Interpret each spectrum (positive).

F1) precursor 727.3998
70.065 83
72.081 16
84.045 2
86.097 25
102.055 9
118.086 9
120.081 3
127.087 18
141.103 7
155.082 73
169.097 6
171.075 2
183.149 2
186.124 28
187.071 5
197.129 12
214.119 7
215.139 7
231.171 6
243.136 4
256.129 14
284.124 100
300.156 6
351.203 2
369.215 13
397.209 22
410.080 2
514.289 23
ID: Ion formula probably C32H55N8O11+. Observed at 267 s.
Peak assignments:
  m/z 514.289 C23H40N5O8+
  m/z 284.124 C12H18N3O5+
  m/z 256.129 C11H18N3O4+
  m/z 231.171 C11H23N2O3+
  m/z 215.139 C10H19N2O3+
  m/z 214.119 C9H16N3O3+
  m/z 197.129 C10H17N2O2+
  m/z 187.071 C7H11N2O4+
  m/z 186.124 C8H16N3O2+
  m/z 169.097 C8H13N2O2+
  m/z 155.082 C7H11N2O2+
  m/z 141.103 C7H13N2O+
  m/z 127.087 C6H11N2O+
  m/z 118.086 C5H12NO2+
  m/z 102.055 C4H8NO2+
  m/z 86.097 C5H12N+
  m/z 72.081 C4H10N+
  m/z 70.065 C4H8N+

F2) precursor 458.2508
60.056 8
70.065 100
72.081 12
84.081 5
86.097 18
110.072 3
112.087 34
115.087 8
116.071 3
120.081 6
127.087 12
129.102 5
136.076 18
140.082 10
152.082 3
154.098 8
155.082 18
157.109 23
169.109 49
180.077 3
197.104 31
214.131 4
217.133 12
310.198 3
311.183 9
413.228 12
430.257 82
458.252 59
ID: Ion formula probably C22H32N7O4+. Observed at 268 s.
Peak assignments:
  m/z 458.252 C22H32N7O4+ precursor
  m/z 430.257 C21H32N7O3+ loss of CO
  m/z 311.183 C13H23N6O3+ loss of C9H9NO
  m/z 217.133 C13H17N2O+
  m/z 197.104 C8H13N4O2+
  m/z 169.109 C7H13N4O+
  m/z 157.109 C6H13N4O+
  m/z 155.082 C7H11N2O2+
  m/z 154.098 C7H12N3O+
  m/z 140.082 C6H10N3O+
  m/z 136.076 C8H10NO+
  m/z 129.102 C6H13N2O+
  m/z 127.087 C6H11N2O+
  m/z 120.081 C8H10N+
  m/z 115.087 C5H11N2O+
  m/z 112.087 C5H10N3+
  m/z 86.097 C5H12N+
  m/z 84.081 C5H10N+
  m/z 72.081 C4H10N+
  m/z 70.065 C4H8N+
Ranked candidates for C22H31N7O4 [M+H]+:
  N=C(N)NCCCC1NC(=O)CNC(=O)C2CCCN2C(=O)C(Cc2ccccc2)NC1=O (in silico) (0.08)
  N=C(N)NCCCC1NC(=O)C(Cc2ccccc2)NC(=O)C2CCCN2C(=O)CNC1=O (in silico) (0.04)
  something else (0.88)

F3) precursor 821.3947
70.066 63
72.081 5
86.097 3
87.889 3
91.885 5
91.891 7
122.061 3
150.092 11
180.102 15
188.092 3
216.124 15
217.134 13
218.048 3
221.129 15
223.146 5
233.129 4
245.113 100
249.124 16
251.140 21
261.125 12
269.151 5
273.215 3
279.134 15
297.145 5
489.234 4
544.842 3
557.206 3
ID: Ion formula probably C38H57N6O14+. Observed at 268 s.
Peak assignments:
  m/z 297.145 C14H21N2O5+
  m/z 279.134 C14H19N2O4+
  m/z 251.140 C13H19N2O3+
  m/z 249.124 C13H17N2O3+
  m/z 245.113 C10H17N2O5+
  m/z 233.129 C13H17N2O2+
  m/z 221.129 C12H17N2O2+
  m/z 217.134 C13H17N2O+
  m/z 180.102 C10H14NO2+
  m/z 150.092 C9H12NO+
  m/z 72.081 C4H10N+
  m/z 70.066 C4H8N+

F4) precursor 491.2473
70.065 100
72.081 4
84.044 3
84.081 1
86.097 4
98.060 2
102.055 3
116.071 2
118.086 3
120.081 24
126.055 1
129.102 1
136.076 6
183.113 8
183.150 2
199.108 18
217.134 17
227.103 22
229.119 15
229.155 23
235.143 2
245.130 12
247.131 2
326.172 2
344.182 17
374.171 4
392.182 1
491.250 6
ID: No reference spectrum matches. No formula scored well. Fragments with one fitting formula: 136.076 C8H10NO+, 120.081 C8H10N+, 70.065 C4H8N+. Observed at 271 s.

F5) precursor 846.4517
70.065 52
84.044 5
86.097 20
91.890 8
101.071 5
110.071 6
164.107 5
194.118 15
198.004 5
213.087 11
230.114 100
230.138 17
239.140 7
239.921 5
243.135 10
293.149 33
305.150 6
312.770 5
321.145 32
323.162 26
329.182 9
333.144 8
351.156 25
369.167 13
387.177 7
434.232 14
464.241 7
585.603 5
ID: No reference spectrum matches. No formula scored well. Fragments with one fitting formula: 110.071 C5H8N3+, 86.097 C5H12N+, 70.065 C4H8N+. Observed at 271 s.

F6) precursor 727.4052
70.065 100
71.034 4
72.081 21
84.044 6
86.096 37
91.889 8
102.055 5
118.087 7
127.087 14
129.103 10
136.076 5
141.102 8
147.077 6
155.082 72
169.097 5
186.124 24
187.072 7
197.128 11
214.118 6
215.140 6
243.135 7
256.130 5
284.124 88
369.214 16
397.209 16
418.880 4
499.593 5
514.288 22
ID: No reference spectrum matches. No formula scored well. Fragments with one fitting formula: 169.097 C8H13N2O2+, 155.082 C7H11N2O2+, 147.077 C5H11N2O3+, 141.102 C7H13N2O+, 136.076 C8H10NO+, 129.103 C6H13N2O+, 127.087 C6H11N2O+, 118.087 C5H12NO2+, 102.055 C4H8NO2+, 86.096 C5H12N+, 84.044 C4H6NO+, 72.081 C4H10N+, 70.065 C4H8N+. Observed at 271 s.

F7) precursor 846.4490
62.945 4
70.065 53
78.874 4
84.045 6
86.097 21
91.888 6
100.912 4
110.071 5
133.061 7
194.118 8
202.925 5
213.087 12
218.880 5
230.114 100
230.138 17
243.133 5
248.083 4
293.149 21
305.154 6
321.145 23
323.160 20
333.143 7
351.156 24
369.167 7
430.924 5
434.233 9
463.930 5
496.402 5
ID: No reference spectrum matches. No formula scored well. Fragments with one fitting formula: 110.071 C5H8N3+, 86.097 C5H12N+, 84.045 C4H6NO+, 70.065 C4H8N+. Observed at 272 s.

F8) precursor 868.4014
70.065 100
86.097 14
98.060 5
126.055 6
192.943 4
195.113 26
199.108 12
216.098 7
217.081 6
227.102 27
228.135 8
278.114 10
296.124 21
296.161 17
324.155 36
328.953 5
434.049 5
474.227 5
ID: C37H58N9O15+; most likely C37H57N9O15 as [M+H]+. No structure assigned. Class: Polypeptides. Observed at 272 s.
Peak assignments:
  m/z 324.155 C15H22N3O5+
  m/z 296.161 C14H22N3O4+
  m/z 296.124 C13H18N3O5+
  m/z 228.135 C10H18N3O3+
  m/z 227.102 C10H15N2O4+
  m/z 216.098 C8H14N3O4+
  m/z 199.108 C9H15N2O3+
  m/z 195.113 C10H15N2O2+
  m/z 126.055 C6H8NO2+
  m/z 98.060 C5H8NO+
  m/z 86.097 C5H12N+
  m/z 70.065 C4H8N+

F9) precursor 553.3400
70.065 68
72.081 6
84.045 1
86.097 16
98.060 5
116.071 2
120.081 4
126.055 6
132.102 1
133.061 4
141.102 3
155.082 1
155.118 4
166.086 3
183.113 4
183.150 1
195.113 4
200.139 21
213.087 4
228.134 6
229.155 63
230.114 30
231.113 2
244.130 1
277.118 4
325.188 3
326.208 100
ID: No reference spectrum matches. No formula scored well. Fragments with one fitting formula: 126.055 C6H8NO2+, 86.097 C5H12N+, 72.081 C4H10N+, 70.065 C4H8N+. Observed at 273 s.

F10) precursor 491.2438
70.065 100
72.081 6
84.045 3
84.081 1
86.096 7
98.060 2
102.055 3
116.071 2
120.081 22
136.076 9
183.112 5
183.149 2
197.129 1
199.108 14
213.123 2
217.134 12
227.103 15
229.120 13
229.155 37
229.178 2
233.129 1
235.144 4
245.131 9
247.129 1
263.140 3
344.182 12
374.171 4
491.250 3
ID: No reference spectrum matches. No formula scored well. Fragments with one fitting formula: 136.076 C8H10NO+, 120.081 C8H10N+, 86.096 C5H12N+, 72.081 C4H10N+, 70.065 C4H8N+. Observed at 274 s.

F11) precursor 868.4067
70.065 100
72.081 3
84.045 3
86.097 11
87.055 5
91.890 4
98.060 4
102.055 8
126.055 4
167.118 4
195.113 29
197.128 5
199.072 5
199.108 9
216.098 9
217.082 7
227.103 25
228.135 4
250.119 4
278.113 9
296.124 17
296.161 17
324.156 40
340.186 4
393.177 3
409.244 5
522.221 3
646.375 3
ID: C37H58N9O15+; most likely C37H57N9O15 as [M+H]+. No structure assigned. Observed at 275 s.
Peak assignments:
  m/z 324.156 C15H22N3O5+
  m/z 296.161 C14H22N3O4+
  m/z 296.124 C13H18N3O5+
  m/z 278.113 C13H16N3O4+
  m/z 228.135 C10H18N3O3+
  m/z 227.103 C10H15N2O4+
  m/z 217.082 C8H13N2O5+
  m/z 199.108 C9H15N2O3+
  m/z 197.128 C10H17N2O2+
  m/z 195.113 C10H15N2O2+
  m/z 102.055 C4H8NO2+
  m/z 87.055 C3H7N2O+
  m/z 86.097 C5H12N+
  m/z 70.065 C4H8N+

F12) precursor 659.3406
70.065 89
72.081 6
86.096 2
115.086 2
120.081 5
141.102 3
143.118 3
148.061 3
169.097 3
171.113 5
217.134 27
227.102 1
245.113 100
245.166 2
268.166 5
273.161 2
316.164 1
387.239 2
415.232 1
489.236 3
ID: [M+H]+ of C32H46N6O9; probably CC(NC(=O)C(N)C(C)C)C(=O)N1CCCC1C(=O)NC(Cc1ccccc1)C(=O)N1CCCC1C(=O)NC(CCC(=O)O)C(=O)O or a near isomer. Observed at 276 s.
Peak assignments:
  m/z 268.166 C13H22N3O3+
  m/z 245.113 C10H17N2O5+
  m/z 217.134 C13H17N2O+
  m/z 171.113 C8H15N2O2+
  m/z 120.081 C8H10N+
  m/z 72.081 C4H10N+
  m/z 70.065 C4H8N+
Ranked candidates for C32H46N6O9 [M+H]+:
  CC(NC(=O)C(N)C(C)C)C(=O)N1CCCC1C(=O)NC(Cc1ccccc1)C(=O)N1CCCC1C(=O)NC(CCC(=O)O)C(=O)O (0.74)
  something else (0.26)

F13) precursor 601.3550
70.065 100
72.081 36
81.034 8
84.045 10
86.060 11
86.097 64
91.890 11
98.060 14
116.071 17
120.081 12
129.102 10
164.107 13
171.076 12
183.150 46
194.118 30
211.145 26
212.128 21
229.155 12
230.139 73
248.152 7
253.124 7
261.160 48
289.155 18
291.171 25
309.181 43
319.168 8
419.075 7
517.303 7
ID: C27H49N6O9+; most likely C27H48N6O9 as [M+H]+. No structure assigned. This scan alone may not settle the call. Observed at 277 s.
Peak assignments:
  m/z 309.181 C16H25N2O4+
  m/z 291.171 C16H23N2O3+
  m/z 289.155 C16H21N2O3+
  m/z 261.160 C15H21N2O2+
  m/z 230.139 C11H20NO4+
  m/z 229.155 C11H21N2O3+
  m/z 212.128 C11H18NO3+
  m/z 211.145 C11H19N2O2+
  m/z 194.118 C11H16NO2+
  m/z 183.150 C10H19N2O+
  m/z 171.076 C7H11N2O3+
  m/z 164.107 C10H14NO+
  m/z 129.102 C6H13N2O+
  m/z 120.081 C8H10N+
  m/z 116.071 C5H10NO2+
  m/z 98.060 C5H8NO+
  m/z 86.097 C5H12N+
  m/z 86.060 C4H8NO+
  m/z 84.045 C4H6NO+
  m/z 81.034 C5H5O+
  m/z 72.081 C4H10N+
  m/z 70.065 C4H8N+

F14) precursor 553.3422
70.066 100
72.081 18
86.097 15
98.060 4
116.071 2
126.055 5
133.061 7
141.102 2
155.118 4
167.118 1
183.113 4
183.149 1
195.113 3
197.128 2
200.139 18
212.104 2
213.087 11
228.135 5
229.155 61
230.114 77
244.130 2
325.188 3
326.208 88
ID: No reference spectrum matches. Tentative formulas, best first: C28H49N4O5S+ (score 0.29, explains 100%). Fragments with one fitting formula: 86.097 C5H12N+, 72.081 C4H10N+, 70.066 C4H8N+. Observed at 278 s.

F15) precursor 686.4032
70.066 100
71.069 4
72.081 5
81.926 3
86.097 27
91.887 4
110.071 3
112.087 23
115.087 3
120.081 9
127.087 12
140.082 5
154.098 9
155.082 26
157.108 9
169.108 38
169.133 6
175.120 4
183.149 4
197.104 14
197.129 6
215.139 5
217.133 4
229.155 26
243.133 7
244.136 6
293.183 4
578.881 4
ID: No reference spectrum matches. No formula scored well. Fragments with one fitting formula: 169.108 C7H13N4O+, 157.108 C6H13N4O+, 155.082 C7H11N2O2+, 154.098 C7H12N3O+, 127.087 C6H11N2O+, 120.081 C8H10N+, 112.087 C5H10N3+, 86.097 C5H12N+, 72.081 C4H10N+, 70.066 C4H8N+. Observed at 278 s.

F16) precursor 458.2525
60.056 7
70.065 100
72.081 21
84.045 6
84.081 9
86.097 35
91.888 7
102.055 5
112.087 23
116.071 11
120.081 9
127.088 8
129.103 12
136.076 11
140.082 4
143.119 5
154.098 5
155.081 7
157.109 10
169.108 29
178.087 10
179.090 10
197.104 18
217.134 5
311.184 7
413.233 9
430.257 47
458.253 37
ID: Ion formula probably C22H32N7O4+. Observed at 279 s.
Peak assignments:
  m/z 458.253 C22H32N7O4+ precursor
  m/z 430.257 C21H32N7O3+ loss of CO
  m/z 311.184 C13H23N6O3+ loss of C9H9NO
  m/z 217.134 C13H17N2O+
  m/z 197.104 C8H13N4O2+
  m/z 178.087 C10H12NO2+
  m/z 169.108 C7H13N4O+
  m/z 157.109 C6H13N4O+
  m/z 155.081 C7H11N2O2+
  m/z 154.098 C7H12N3O+
  m/z 143.119 C7H15N2O+
  m/z 140.082 C6H10N3O+
  m/z 136.076 C8H10NO+
  m/z 129.103 C6H13N2O+
  m/z 127.088 C6H11N2O+
  m/z 120.081 C8H10N+
  m/z 116.071 C5H10NO2+
  m/z 112.087 C5H10N3+
  m/z 102.055 C4H8NO2+
  m/z 86.097 C5H12N+
  m/z 84.081 C5H10N+
  m/z 84.045 C4H6NO+
  m/z 72.081 C4H10N+
  m/z 70.065 C4H8N+
Ranked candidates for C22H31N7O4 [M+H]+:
  N=C(N)NCCCC1NC(=O)CNC(=O)C2CCCN2C(=O)C(Cc2ccccc2)NC1=O (in silico) (0.08)
  N=C(N)NCCCC1NC(=O)C(Cc2ccccc2)NC(=O)C2CCCN2C(=O)CNC1=O (in silico) (0.04)
  something else (0.88)

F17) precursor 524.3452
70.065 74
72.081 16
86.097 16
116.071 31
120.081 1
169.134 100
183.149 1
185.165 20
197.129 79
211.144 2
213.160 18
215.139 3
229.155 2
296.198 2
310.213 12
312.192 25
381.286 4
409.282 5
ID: Tentatively CC(C)CC(NC(=O)C(N)C(C)C)C(=O)N1CCCC1C(=O)NC(C(=O)N1CCCC1C(=O)O)C(C)C or a related isomer (C26H45N5O6, [M+H]+). Class: Polypeptides. Observed at 279 s.
Peak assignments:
  m/z 409.282 C21H37N4O4+ loss of C5H9NO2
  m/z 312.192 C15H26N3O4+
  m/z 310.213 C16H28N3O3+
  m/z 213.160 C11H21N2O2+
  m/z 197.129 C10H17N2O2+
  m/z 185.165 C10H21N2O+
  m/z 169.134 C9H17N2O+
  m/z 116.071 C5H10NO2+
  m/z 86.097 C5H12N+
  m/z 72.081 C4H10N+
  m/z 70.065 C4H8N+
Ranked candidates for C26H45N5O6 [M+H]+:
  CC(C)CC(NC(=O)C(N)C(C)C)C(=O)N1CCCC1C(=O)NC(C(=O)N1CCCC1C(=O)O)C(C)C (0.61)
  CCC(C)C(NC(=O)C(N)C(C)C)C(=O)N1CCCC1C(=O)NC(C(=O)N1CCCC1C(=O)O)C(C)C (in silico) (0.03)
  something else (0.36)

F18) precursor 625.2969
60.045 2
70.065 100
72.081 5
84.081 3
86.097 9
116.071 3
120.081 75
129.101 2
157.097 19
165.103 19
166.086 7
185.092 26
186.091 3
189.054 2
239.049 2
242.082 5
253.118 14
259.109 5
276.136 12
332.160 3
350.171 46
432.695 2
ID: Tentatively NC(=O)CCC(NC(=O)C(N)Cc1ccccc1)C(=O)N1CCCC1C(=O)NC(CO)C(=O)NC(Cc1ccccc1)C(=O)O or a related isomer (C31H40N6O8, [M+H]+). Class: Carboxylic acids and derivatives. Observed at 280 s.
Peak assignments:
  m/z 350.171 C17H24N3O5+
  m/z 276.136 C16H20O4+•
  m/z 259.109 C14H15N2O3+
  m/z 253.118 C12H17N2O4+
  m/z 242.082 C14H12NO3+
  m/z 185.092 C8H13N2O3+
  m/z 166.086 C9H12NO2+
  m/z 165.103 C9H13N2O+
  m/z 157.097 C7H13N2O2+
  m/z 120.081 C8H10N+
  m/z 86.097 C5H12N+
  m/z 72.081 C4H10N+
  m/z 70.065 C4H8N+
Ranked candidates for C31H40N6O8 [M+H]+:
  NC(=O)CCC(NC(=O)C(N)Cc1ccccc1)C(=O)N1CCCC1C(=O)NC(CO)C(=O)NC(Cc1ccccc1)C(=O)O (0.62)
  something else (0.38)

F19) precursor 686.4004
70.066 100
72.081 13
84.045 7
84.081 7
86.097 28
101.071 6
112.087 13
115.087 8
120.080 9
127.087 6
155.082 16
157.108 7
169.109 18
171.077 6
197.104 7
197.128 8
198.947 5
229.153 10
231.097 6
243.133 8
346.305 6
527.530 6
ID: C33H52N9O7+; most likely C33H51N9O7 as [M+H]+. No structure assigned. Observed at 281 s.
Peak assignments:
  m/z 243.133 C11H19N2O4+
  m/z 231.097 C9H15N2O5+
  m/z 197.128 C10H17N2O2+
  m/z 197.104 C8H13N4O2+
  m/z 171.077 C7H11N2O3+
  m/z 169.109 C7H13N4O+
  m/z 157.108 C6H13N4O+
  m/z 155.082 C7H11N2O2+
  m/z 127.087 C6H11N2O+
  m/z 120.080 C8H10N+
  m/z 115.087 C5H11N2O+
  m/z 112.087 C5H10N3+
  m/z 101.071 C4H9N2O+
  m/z 86.097 C5H12N+
  m/z 84.081 C5H10N+
  m/z 84.045 C4H6NO+
  m/z 72.081 C4H10N+
  m/z 70.066 C4H8N+
Ranked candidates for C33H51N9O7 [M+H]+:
  CCC(C)C(NC(=O)C1CCCN1C(=O)C(Cc1ccccc1)NC(=O)C1CCCN1C(=O)CNC(=O)C(N)CCCNC(=N)N)C(=O)O (0.47)
  CC(C)CC(NC(=O)C1CCCN1C(=O)C(Cc1ccccc1)NC(=O)C1CCCN1C(=O)CNC(=O)C(N)CCCNC(=N)N)C(=O)O (in silico) (0.03)
  something else (0.50)

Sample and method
Mass spectrometer: Q Exactive
Study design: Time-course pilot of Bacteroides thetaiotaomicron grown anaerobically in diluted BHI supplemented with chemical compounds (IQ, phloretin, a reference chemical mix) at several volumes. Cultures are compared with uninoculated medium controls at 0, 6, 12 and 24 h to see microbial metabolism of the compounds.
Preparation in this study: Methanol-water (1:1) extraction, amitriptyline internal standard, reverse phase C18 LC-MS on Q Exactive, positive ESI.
This injection: method: C18 reverse phase, positive ESI, Q Exactive; run type: medium control; medium: diluted BHI; treatment: reference chemical mix; setting: anaerobic; extract: methanol-water (1:1); time: 0 h
Project: Bacteroides thetaiotaomicron
